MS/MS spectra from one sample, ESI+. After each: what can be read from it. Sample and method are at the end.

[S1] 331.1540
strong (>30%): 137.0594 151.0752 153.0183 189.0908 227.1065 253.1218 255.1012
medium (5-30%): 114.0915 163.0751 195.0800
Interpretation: By mass alone: 114.0915 C6H12NO+. Eluted at 2.2 min.

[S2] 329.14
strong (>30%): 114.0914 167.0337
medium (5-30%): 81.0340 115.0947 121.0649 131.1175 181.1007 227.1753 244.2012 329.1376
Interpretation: By mass alone: 121.0649 C8H9O+, 114.0914 C6H12NO+, 81.0340 C5H5O+. Eluted at 2.2 min.

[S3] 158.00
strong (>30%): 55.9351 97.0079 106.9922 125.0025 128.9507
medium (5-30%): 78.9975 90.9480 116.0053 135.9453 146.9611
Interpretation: Likely inorganic or metal-containing ion. (p = 0.80). Eluted at 2.2 min.

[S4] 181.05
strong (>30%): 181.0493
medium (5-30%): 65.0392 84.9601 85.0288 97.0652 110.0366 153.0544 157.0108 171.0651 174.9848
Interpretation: By mass alone: 85.0288 C4H5O2+, 65.0392 C5H5+. Eluted at 2.2 min.

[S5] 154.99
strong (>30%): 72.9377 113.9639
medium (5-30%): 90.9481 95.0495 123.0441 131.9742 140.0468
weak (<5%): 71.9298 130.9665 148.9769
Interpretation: Likely inorganic or metal-containing ion. (p = 0.80). Eluted at 2.3 min.

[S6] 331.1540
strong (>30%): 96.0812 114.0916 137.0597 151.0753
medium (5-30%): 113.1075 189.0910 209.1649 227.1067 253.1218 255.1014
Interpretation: By mass alone: 114.0916 C6H12NO+, 113.1075 C6H13N2+, 96.0812 C6H10N+. Eluted at 2.3 min.

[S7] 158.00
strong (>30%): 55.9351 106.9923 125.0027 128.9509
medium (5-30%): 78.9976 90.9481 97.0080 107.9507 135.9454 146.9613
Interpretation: Likely inorganic or metal-containing ion. (p = 0.80). Eluted at 2.3 min.

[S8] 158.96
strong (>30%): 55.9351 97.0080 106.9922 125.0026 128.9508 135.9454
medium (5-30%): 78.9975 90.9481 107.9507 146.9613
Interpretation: Likely inorganic or metal-containing ion. (p = 0.80). Eluted at 2.3 min.

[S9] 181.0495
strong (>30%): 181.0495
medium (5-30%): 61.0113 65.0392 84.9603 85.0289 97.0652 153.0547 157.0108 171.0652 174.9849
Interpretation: By mass alone: 153.0547 C8H9O3+, 97.0652 C6H9O+, 85.0289 C4H5O2+, 65.0392 C5H5+. Eluted at 2.3 min.

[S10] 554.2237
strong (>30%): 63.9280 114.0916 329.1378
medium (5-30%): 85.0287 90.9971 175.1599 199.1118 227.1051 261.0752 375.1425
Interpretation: By mass alone: 114.0916 C6H12NO+, 85.0287 C4H5O2+. Eluted at 2.3 min.

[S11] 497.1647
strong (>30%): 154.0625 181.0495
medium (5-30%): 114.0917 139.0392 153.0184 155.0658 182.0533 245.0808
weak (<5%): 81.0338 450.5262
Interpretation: By mass alone: 139.0392 C7H7O3+, 114.0917 C6H12NO+. Eluted at 2.4 min.

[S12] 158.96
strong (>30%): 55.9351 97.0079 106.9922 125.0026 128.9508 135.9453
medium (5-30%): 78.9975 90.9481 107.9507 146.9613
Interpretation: Likely inorganic or metal-containing ion. (p = 0.80). Eluted at 2.4 min.

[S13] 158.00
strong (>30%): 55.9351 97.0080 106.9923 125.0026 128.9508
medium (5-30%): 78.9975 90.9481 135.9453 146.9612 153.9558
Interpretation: Likely inorganic or metal-containing ion. (p = 0.80). Eluted at 2.4 min.

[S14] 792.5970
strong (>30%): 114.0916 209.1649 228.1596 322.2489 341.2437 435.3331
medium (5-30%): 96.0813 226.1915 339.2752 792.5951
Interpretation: By mass alone: 114.0916 C6H12NO+, 96.0813 C6H10N+. Eluted at 2.4 min.

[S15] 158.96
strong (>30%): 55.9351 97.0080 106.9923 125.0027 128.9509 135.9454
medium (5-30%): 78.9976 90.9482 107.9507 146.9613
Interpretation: Likely inorganic or metal-containing ion. (p = 0.80). Eluted at 2.5 min.

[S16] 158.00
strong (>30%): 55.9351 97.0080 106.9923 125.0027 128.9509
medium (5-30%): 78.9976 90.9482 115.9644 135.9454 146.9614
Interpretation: Likely inorganic or metal-containing ion. (p = 0.80). Eluted at 2.5 min.

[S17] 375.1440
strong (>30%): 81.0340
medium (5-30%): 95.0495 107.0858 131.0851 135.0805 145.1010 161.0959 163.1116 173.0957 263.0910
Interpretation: By mass alone: 145.1010 C11H13+, 135.0805 C9H11O+, 107.0858 C8H11+, 95.0495 C6H7O+, 81.0340 C5H5O+. Eluted at 2.5 min.

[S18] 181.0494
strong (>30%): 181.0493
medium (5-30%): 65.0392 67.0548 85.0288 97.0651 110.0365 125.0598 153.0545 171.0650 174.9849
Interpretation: By mass alone: 153.0545 C8H9O3+, 125.0598 C7H9O2+, 97.0651 C6H9O+, 85.0288 C4H5O2+, 67.0548 C5H7+, 65.0392 C5H5+. Eluted at 2.5 min.

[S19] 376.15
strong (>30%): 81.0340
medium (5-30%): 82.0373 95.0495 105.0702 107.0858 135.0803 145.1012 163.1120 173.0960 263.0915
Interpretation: By mass alone: 163.1120 C11H15O+, 145.1012 C11H13+, 135.0803 C9H11O+, 107.0858 C8H11+, 105.0702 C8H9+, 95.0495 C6H7O+, 81.0340 C5H5O+. Eluted at 2.5 min.

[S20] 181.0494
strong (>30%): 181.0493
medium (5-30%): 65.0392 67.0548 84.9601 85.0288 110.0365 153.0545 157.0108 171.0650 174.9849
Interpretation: By mass alone: 153.0545 C8H9O3+, 85.0288 C4H5O2+, 67.0548 C5H7+, 65.0392 C5H5+. Eluted at 2.5 min.

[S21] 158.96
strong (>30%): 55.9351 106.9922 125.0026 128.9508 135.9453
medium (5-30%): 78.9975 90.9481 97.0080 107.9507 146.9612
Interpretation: Likely inorganic or metal-containing ion. (p = 0.80). Eluted at 2.5 min.

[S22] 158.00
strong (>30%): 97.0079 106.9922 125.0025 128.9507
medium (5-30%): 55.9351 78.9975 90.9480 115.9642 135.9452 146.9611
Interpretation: Likely inorganic or metal-containing ion. (p = 0.80). Eluted at 2.6 min.

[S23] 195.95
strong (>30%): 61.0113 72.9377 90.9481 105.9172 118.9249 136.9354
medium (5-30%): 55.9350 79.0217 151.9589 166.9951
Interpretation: Likely inorganic or metal-containing ion. (p = 0.80). Eluted at 2.6 min.

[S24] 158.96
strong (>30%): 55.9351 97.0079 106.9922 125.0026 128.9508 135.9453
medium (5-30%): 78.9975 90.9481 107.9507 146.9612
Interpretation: Likely inorganic or metal-containing ion. (p = 0.80). Eluted at 2.6 min.

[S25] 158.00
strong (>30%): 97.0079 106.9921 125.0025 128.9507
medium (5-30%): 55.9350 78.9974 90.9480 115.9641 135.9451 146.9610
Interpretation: Likely inorganic or metal-containing ion. (p = 0.80). Eluted at 2.6 min.

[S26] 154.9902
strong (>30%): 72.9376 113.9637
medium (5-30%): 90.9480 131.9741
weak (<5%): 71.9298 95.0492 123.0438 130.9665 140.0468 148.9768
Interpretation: Likely inorganic or metal-containing ion. (p = 0.80). Eluted at 2.6 min.

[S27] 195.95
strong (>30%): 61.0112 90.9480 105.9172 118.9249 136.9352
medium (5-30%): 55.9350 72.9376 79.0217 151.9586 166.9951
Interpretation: Likely inorganic or metal-containing ion. (p = 0.80). Eluted at 2.6 min.

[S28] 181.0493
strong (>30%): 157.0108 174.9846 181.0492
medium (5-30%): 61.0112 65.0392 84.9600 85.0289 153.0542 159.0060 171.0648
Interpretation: By mass alone: 85.0289 C4H5O2+, 65.0392 C5H5+. Eluted at 2.6 min.

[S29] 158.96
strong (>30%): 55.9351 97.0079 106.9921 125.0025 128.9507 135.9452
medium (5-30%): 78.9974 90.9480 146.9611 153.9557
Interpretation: Likely inorganic or metal-containing ion. (p = 0.80). Eluted at 2.7 min.

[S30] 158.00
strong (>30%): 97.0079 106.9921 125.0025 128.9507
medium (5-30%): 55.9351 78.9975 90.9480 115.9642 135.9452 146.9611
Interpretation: Likely inorganic or metal-containing ion. (p = 0.80). Eluted at 2.7 min.

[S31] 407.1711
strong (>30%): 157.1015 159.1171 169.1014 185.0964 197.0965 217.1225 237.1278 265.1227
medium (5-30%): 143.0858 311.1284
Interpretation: By mass alone: 169.1014 C13H13+, 159.1171 C12H15+, 157.1015 C12H13+, 143.0858 C11H11+. Eluted at 2.7 min.

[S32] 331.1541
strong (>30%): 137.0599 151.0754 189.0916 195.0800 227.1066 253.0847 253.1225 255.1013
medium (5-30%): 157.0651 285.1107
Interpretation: Unknown. Eluted at 2.7 min.

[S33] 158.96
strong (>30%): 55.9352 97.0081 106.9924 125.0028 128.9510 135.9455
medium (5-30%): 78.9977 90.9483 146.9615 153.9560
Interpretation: Likely inorganic or metal-containing ion. (p = 0.80). Eluted at 2.7 min.

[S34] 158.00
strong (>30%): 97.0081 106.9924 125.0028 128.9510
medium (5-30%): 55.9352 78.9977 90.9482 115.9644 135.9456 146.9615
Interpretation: Likely inorganic or metal-containing ion. (p = 0.80). Eluted at 2.7 min.

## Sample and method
Species: Euphorbiaceae
Acquired on: Q-Exactive Plus
Preparation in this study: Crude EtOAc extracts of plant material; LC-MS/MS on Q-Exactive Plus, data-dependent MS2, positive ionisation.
Sample: setting: New Caledonia; method: Q-Exactive Plus, ddMS2, positive mode; extract: ethyl acetate; material: plant crude extract
Data set: New Caledonian Euphorbiaceae part2
